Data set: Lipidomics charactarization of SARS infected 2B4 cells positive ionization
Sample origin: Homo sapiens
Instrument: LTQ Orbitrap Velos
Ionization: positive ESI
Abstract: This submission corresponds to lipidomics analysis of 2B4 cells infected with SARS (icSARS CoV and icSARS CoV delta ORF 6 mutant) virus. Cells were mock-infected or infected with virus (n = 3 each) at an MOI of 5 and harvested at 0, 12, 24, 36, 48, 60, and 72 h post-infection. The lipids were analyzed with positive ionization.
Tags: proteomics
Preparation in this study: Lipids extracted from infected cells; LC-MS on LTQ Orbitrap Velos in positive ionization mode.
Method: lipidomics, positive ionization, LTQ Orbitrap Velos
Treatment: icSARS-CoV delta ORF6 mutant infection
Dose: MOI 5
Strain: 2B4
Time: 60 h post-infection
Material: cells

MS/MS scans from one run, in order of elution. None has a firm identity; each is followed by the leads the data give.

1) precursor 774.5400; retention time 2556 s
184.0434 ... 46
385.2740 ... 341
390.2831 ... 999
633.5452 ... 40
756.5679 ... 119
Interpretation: Best ion formula, uncertain: C45H77NO7P+.

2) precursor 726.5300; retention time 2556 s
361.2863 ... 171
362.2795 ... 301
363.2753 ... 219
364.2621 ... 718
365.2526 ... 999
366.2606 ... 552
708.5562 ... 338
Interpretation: Best ion formula, uncertain: C41H75NO7P+. The selected precursor is its M+2 isotope peak.

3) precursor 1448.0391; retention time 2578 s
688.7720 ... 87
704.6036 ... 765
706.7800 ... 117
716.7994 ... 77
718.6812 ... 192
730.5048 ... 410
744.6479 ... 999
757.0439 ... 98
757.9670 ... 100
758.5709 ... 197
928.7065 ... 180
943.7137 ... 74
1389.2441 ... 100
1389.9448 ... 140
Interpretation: Best ion formula, uncertain: C82H149N2O14P2+. This ion alone may not settle the call. Some main peaks are unassigned, so the spectrum may be mixed.

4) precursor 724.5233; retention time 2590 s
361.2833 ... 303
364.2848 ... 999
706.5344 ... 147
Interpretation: Best ion formula, uncertain: C41H75NO7P+. This scan alone may not settle the call.

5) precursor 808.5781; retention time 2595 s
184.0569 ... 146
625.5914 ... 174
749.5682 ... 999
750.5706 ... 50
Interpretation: Ion C44H84NNaO8P+, likely [M+Na]+ of C44H84NO8P; structure open. This scan alone may not settle the call.

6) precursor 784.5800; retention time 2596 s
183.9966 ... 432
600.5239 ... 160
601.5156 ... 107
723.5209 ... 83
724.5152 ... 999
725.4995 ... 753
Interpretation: Best ion formula, uncertain: C44H83NO8P+. This scan alone may not settle the call. Some main peaks are unassigned, so the spectrum may be mixed.

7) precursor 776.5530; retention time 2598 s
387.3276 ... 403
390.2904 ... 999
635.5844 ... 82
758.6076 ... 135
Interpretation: Composition C45H79NO7P+; not identified further. Likely class: Glycerophospholipids. This scan alone may not settle the call.

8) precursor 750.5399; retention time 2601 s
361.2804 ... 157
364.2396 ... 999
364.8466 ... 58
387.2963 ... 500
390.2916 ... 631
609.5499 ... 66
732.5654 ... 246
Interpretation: Likely the lipid PE 38:4 (C43H78NO8P, [M+H-H2O]+).
